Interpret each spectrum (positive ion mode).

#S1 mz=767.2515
25-100% | 767.249 [C37H44NaO16+ (precursor)], 605.200 [C31H34NaO11+ loss of C6H10O5]
5-25% | 351.106, 365.120 [C16H22NaO8+], 408.122 [C23H20O7+•], 738.977, 89.986, 570.049, 189.116, 752.341, 231.292
ID: Ion C37H44NaO16+, likely [M+Na]+ of C37H44O16; structure open. A better scan would help confirm this. Elutes at 305 s.

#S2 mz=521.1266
25-100% | 273.075, 477.136 [C21H26NaO11+ loss of CO2], 521.124 [C22H26NaO13+ (precursor)], 343.099 [C13H20NaO9+ loss of C9H6O4]
5-25% | 387.089 [C14H20NaO11+ loss of C8H6O2], 153.018 [C7H5O4+], 435.125 [C19H24NaO10+ loss of C3H2O3], 271.059, 255.061, 245.061 [C17H9O2+], 369.079 [C14H18NaO10+ loss of C8H8O3], 171.028 [C7H7O5+], 325.089 [C13H18NaO8+ loss of C9H8O5], 226.846, 218.041, 325.144 [C20H21O4+ loss of C2H5NaO9], 125.095 [C8H13O+], 109.991
ID: Ion formula probably C22H26NaO13+. Elutes at 312 s.

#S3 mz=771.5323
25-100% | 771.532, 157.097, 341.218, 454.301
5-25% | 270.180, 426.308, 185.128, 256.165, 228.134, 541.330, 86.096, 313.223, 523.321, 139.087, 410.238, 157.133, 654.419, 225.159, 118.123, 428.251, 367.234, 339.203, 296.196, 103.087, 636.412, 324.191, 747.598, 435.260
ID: Fragments with one fitting formula: 118.123 C6H16NO+, 103.087 C4H11N2O+, 86.096 C5H12N+. Often a marker: 86.096 (leucine or isoleucine immonium); isomers are possible. No formula scored well. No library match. Elutes at 318 s.

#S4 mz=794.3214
25-100% | 209.080 [C11H13O4+], 191.070 [C11H11O3+], 387.143 [C21H23O7+]
5-25% | 151.039 [C8H7O3+], 181.086 [C10H13O3+], 177.054 [C10H9O3+], 149.060 [C9H9O2+], 355.118 [C20H19O6+], 263.091 [C14H15O5+], 167.070 [C9H11O3+], 153.091 [C9H13O2+], 181.049 [C9H9O4+]
0-5% | 369.133 [C21H21O6+], 125.059 [C7H9O2+], 335.326, 137.060, 233.081, 746.194, 307.096
ID: [M+NH4]+ of C38H48O17; a weak lead is COc1cc(C(O)C(CO)Oc2c(OC)cc(C3OC(c4cc(OC)c(O)c(OC)c4)C4COCC34)cc2OC)ccc1OC1OC(CO)C(O)C(O)C1O or something close to it. Class: Lignan glycosides. Elutes at 302 s.

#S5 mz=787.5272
25-100% | 787.527 [C37H71N8O10+ (precursor)], 157.097 [C7H13N2O2+], 339.202
5-25% | 270.181 [C13H24N3O3+], 357.212, 86.097 [C5H12N+], 470.297, 322.176 [C16H24N3O4+], 452.285, 442.303, 539.318 [C25H43N6O7+], 226.118 [C10H16N3O3+], 201.123 [C9H17N2O3+], 225.160 [C12H21N2O2+], 185.128 [C9H17N2O2+], 254.149 [C12H20N3O3+], 118.123 [C6H16NO+], 272.161 [C12H22N3O4+], 288.155, 557.327 [C20H45N8O10+], 670.411 [C31H56N7O9+ loss of C6H15NO], 157.133 [C8H17N2O+], 300.228 [C15H30N3O3+], 383.226, 367.235, 139.086 [C7H11N2O+], 173.128 [C8H17N2O2+], 244.128 [C10H18N3O4+]
ID: Ion C37H71N8O10+, likely [M+H]+ of C37H70N8O10; structure open. Elutes at 314 s.

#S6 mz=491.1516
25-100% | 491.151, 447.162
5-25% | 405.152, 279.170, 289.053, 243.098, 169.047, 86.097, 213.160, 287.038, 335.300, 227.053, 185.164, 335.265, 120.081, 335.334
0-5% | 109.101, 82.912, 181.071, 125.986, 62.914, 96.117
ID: Losses from the precursor: CO2 to 447.162, C3H2O3 to 405.152. Fragments with one fitting formula: 120.081 C8H10N+, 109.101 C8H13+, 86.097 C5H12N+. Formula candidates: C20H31N2O8S2+ 0.10. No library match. Elutes at 303 s.

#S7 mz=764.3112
25-100% | 191.070 [C11H11O3+], 387.143 [C21H23O7+], 151.039 [C8H7O3+]
5-25% | 263.091 [C14H15O5+], 137.059 [C8H9O2+], 355.117 [C20H19O6+], 181.049 [C9H9O4+], 369.132, 167.070 [C9H11O3+], 235.096 [C13H15O4+], 179.070 [C10H11O3+], 327.122 [C19H19O5+]
0-5% | 233.081 [C13H13O4+], 163.075 [C10H11O2+], 175.075, 205.086, 209.081, 131.049, 203.070, 165.054
ID: [M+NH4]+ of C37H46O16; a weak lead is COc1cc(C2OC(c3cc(OC)c(OC(CO)C(O)c4ccc(OC5OC(CO)C(O)C(O)C5O)c(OC)c4)c(OC)c3)C3COCC23)ccc1O or something close to it. Class: Lignan glycosides. Elutes at 301 s.

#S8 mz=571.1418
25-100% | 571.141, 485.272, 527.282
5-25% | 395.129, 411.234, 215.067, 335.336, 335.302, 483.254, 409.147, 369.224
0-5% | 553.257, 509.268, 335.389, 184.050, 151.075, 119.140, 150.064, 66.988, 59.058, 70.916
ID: The ion is C26H28NaO13+. A better scan would help confirm this. Elutes at 308 s.

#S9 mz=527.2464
25-100% | 527.245 [C24H40NaO11+ (precursor)], 289.052 [C9H14NaO9+], 509.234 [C24H38NaO10+ loss of H2O], 287.037 [C9H12NaO9+], 483.256 [C23H40NaO9+ loss of CO2], 279.191
5-25% | 245.063 [C8H14NaO7+], 465.243, 263.198 [C15H28NaO2+], 261.183 [C15H26NaO2+], 243.046, 509.304, 107.947, 274.728
0-5% | 169.170, 64.056, 56.951
ID: Ion C24H40NaO11+, likely [M+Na]+ of C24H40O11; structure open. Elutes at 316 s.

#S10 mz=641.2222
25-100% | 181.049 [C9H9O4+], 385.127 [C21H21O7+], 641.222 [C33H37O13+ (precursor)], 167.070 [C9H11O3+], 233.080 [C13H13O4+], 417.153 [C22H25O8+]
5-25% | 357.132, 416.146 [C22H24O8+•], 173.059 [C11H9O2+], 234.089 [C13H14O4+•], 235.096 [C13H15O4+], 311.054 [C17H11O6+], 387.142 [C21H23O7+], 205.086 [C12H13O3+], 415.140 [C22H23O8+], 386.133, 225.076 [C11H13O5+], 203.070 [C12H11O3+], 634.614, 552.248, 543.768, 234.065, 163.944, 427.944
0-5% | 127.923, 82.867, 70.928, 67.901
ID: Ion formula probably C33H37O13+. Elutes at 319 s.

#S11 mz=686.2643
25-100% | 273.111 [C16H17O4+]
5-25% | 327.122 [C19H19O5+], 345.132 [C19H21O6+], 221.080 [C12H13O4+], 161.059 [C10H9O2+], 175.075 [C11H11O2+], 149.059 [C9H9O2+]
0-5% | 339.123, 203.070
ID: [M+NH4]+ of C31H40O16; a weak lead is COc1cc(C2Oc3c(OC)cc(C=COC4OC(CO)C(O)C(O)C4O)cc3C2CO)ccc1OC1OC(CO)C(O)C(O)C1O or something close to it. Class: 2-arylbenzofuran flavonoids. Elutes at 295 s.
Structure candidates for C31H40O16 [M+NH4]+, most likely first: COc1cc(C2Oc3c(OC4OC(CO)C(O)C(O)C4O)cc(CCC=O)cc3C2CO)ccc1OC1OC(CO)C(O)C(O)C1O (in silico) (0.07); COc1cc(C2Oc3c(OC)cc(C=COC4OC(CO)C(O)C(O)C4O)cc3C2CO)ccc1OC1OC(CO)C(O)C(O)C1O (0.06); other (0.87)

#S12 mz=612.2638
25-100% | 219.101 [C13H15O3+], 205.086 [C12H13O3+], 279.121
5-25% | 249.111, 231.101 [C14H15O3+], 167.070 [C9H11O3+], 181.085 [C10H13O3+], 415.173, 397.162, 344.125 [C19H20O6+•], 235.096 [C13H15O4+], 217.085 [C13H13O3+], 173.060 [C11H9O2+], 345.134 [C19H21O6+], 366.145, 261.112 [C15H17O4+], 265.106 [C14H17O5+], 204.077, 449.396
0-5% | 81.034 [C5H5O+], 138.975, 82.037
ID: [M+NH4]+ of C29H38O13; a weak lead is COc1cc(C2OCC3C(c4cc(OC)c(OC5OC(CO)C(O)C(O)C5O)c(OC)c4)OCC23)cc(OC)c1OC or something close to it. Class: Lignan glycosides. Elutes at 319 s.
Structure candidates for C29H38O13 [M+NH4]+, most likely first: COc1cc(C2OCC3C(c4cc(OC)c(OC5OC(CO)C(O)C(O)C5O)c(OC)c4)OCC23)cc(OC)c1OC (0.18); COc1cc(C2OCC3C(c4cc(OC)c(OC)c(OC5OC(CO)C(O)C(O)C5O)c4)OCC23)cc(OC)c1OC (in silico) (0.03); other (0.79)

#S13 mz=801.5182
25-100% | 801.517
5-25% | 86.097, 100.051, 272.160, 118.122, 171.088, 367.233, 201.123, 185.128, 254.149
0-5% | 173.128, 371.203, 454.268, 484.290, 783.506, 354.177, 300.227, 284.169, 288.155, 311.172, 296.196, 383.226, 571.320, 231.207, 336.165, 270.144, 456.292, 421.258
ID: Losses from the precursor: H2O to 783.506. Fragments with one fitting formula: 171.088 C6H11N4O2+, 118.122 C6H16NO+, 100.051 C3H6N3O+, 86.097 C5H12N+. Often a marker: 86.097 (leucine or isoleucine immonium); isomers are possible. No formula scored well. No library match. Elutes at 316 s.

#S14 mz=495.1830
25-100% | 495.185 [C22H32NaO11+ (precursor)], 451.194 [C21H32NaO9+ loss of CO2]
5-25% | 409.150 [C20H25O9+ loss of C2H7NaO2]
0-5% | 315.195 [C20H27O3+ loss of C2H5NaO8], 436.370, 382.846, 135.839, 357.310, 97.871, 198.213
ID: Ion formula probably C22H32NaO11+. Elutes at 300 s.

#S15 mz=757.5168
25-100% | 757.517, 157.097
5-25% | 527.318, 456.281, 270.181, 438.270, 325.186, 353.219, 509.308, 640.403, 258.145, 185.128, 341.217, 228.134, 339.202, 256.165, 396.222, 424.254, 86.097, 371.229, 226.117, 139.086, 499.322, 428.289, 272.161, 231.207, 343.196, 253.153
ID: Fragments with one fitting formula: 86.097 C5H12N+. Often a marker: 86.097 (leucine or isoleucine immonium); isomers are possible. No formula scored well. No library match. Elutes at 312 s.

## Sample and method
Organism: Chamaemelum nobile
MS platform: Orbitrap Fusion
Setting: botanical garden, adult live plants
Material: leaf
Dataset: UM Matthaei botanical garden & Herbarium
Tags: Plant peptides
